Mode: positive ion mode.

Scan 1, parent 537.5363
(281.2956 15) C18H37N2+
(282.2803 100) C18H36NO+
(283.2833 19)
(284.2867 2)
(299.3060 21) C18H39N2O+
(300.3091 4)
(537.5349 3) C34H69N2O2+ (precursor)
ID: [M+H]+ of C34H68N2O2; a weak lead is N-[2-(hexadecanoylamino)ethyl]hexadecanamide, CCCCCCCCCCCCCCCC(=O)NCCNC(=O)CCCCCCCCCCCCCCC or something close to it. Class: Fatty Acyls. RT 692 s.
Candidates for C34H68N2O2 [M+H]+, with the chance of each: N-[2-(hexadecanoylamino)ethyl]hexadecanamide, CCCCCCCCCCCCCCCC(=O)NCCNC(=O)CCCCCCCCCCCCCCC, p=68% | other, p=32%

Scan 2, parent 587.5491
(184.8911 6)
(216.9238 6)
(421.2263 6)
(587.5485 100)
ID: Reads as inorganic or metal-containing ion. This scan alone may not settle the call. RT 695 s.

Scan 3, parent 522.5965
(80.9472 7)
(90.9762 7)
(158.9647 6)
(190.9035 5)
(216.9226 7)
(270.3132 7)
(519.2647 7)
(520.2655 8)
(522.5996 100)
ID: Tentative composition C36H76N+. This scan alone may not settle the call. RT 702 s.

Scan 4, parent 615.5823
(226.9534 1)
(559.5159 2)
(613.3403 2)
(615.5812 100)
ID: The ion is C38H76N2NaO2+. Another ion of the same compound would help confirm this. RT 720 s.

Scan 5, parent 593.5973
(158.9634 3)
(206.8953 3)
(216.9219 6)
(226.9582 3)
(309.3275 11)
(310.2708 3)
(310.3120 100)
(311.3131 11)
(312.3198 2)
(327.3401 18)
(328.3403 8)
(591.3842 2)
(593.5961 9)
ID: Ranked ion formulas (unconfirmed): C38H77N2O2+ 0.10. RT 727 s.

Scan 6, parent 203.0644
(91.0580 5)
(118.0686 5)
(132.0699 5)
(144.0859 6)
(148.0848 5)
(159.0926 5) C10H11N2+ loss of CS
(163.0322 11) C8H7N2S+ loss of C3H4
(164.0401 13) C8H8N2S+•
(169.0777 6)
(170.0837 10) C11H10N2+•
(188.0407 30) C10H8N2S+•
(189.0392 5)
(203.0651 100) C11H11N2S+ (precursor)
ID: The ion is C11H11N2S+. This scan alone may not settle the call. RT 727 s.
Candidates, with the chance of each: 1,6-dimethyl-[1,3]thiazolo[3,2-a]benzimidazole, Cc1ccc2c(c1)nc1scc(C)n12 as [M+H]+, p=4% | 1,4-dimethyl-[1,3]thiazolo[3,2-a]benzimidazol-4-ium, Cc1csc2n1c1ccccc1[n+]2C as [M]+, p=3% | 3-methyl-4H-[1,3]thiazino[3,2-a]benzimidazole, CC1=CSc2nc3ccccc3n2C1 as [M+H]+, p=3% | other, p=90%

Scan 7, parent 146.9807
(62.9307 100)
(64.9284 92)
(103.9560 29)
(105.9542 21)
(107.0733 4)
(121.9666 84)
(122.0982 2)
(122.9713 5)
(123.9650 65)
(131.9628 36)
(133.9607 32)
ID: Reads as inorganic or metal-containing ion. RT 728 s.

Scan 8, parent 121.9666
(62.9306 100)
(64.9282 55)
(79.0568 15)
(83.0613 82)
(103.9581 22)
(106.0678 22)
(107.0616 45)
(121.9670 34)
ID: Reads as inorganic or metal-containing ion. This scan alone may not settle the call. RT 728 s.

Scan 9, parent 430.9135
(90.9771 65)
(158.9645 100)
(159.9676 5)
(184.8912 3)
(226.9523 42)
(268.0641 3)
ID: Reads as salt cluster ion (C6H6O12Na7+). RT 729 s.

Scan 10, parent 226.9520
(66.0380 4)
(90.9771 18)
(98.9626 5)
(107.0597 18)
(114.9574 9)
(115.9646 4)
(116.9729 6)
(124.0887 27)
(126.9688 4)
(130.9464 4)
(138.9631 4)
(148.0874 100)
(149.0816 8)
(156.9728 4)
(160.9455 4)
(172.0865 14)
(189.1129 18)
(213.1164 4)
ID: Reads as inorganic or metal-containing ion. This scan alone may not settle the call. RT 730 s.

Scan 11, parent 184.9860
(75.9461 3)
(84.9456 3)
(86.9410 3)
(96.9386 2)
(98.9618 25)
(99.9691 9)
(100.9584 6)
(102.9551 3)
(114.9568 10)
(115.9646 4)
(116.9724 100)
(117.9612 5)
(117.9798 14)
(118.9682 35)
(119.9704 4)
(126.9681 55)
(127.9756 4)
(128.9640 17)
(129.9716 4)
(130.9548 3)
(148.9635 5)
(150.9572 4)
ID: Reads as inorganic or metal-containing ion. RT 732 s.

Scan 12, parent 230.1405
(84.9600 14)
(100.9601 9)
(107.0599 42) C6H7N2+
(116.9520 8)
(117.9587 9)
(118.9680 50)
(119.9751 15)
(124.0877 82) C6H10N3+
(125.0907 5)
(128.9637 17)
(129.9706 8)
(130.9576 6)
(145.9552 7)
(146.9010 6)
(148.0871 42) C8H10N3+ loss of C4H6N2
(149.0821 27) C7H9N4+ loss of C5H7N
(150.9590 5)
(163.9643 6)
(172.0854 8)
(189.1131 13)
(190.1157 7)
(230.1407 100) C12H16N5+ (precursor)
ID: Tentative composition C12H16N5+. This scan alone may not settle the call. RT 735 s.

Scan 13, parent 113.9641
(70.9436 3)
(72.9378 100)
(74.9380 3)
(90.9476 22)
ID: Reads as inorganic or metal-containing ion. RT 739 s.

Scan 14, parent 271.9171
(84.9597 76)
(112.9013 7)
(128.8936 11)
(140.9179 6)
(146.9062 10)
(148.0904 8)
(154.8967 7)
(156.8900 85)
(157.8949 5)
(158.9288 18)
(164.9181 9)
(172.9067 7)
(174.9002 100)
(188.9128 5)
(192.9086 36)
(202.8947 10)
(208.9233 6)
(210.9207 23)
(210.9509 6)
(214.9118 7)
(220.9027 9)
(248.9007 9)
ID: Reads as inorganic or metal-containing ion. RT 742 s.

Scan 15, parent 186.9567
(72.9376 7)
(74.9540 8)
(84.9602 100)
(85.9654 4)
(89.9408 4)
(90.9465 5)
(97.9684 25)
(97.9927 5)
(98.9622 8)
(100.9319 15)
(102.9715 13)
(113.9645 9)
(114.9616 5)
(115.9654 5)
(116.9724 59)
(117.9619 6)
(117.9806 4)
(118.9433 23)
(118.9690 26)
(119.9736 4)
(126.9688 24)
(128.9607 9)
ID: Reads as inorganic or metal-containing ion. RT 742 s.

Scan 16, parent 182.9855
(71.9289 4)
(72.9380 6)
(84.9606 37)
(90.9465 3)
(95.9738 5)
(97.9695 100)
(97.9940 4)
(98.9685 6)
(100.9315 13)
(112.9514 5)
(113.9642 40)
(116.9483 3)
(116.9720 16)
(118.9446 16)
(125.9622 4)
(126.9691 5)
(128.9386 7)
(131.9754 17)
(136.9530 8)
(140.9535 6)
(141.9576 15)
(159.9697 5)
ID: Reads as inorganic or metal-containing ion. RT 745 s.

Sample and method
Sample origin: Acinonyx jubatus
Mass spectrometer: maXis
Run details: treatment: Special Beef diet; health: healthy; material: feces
Title: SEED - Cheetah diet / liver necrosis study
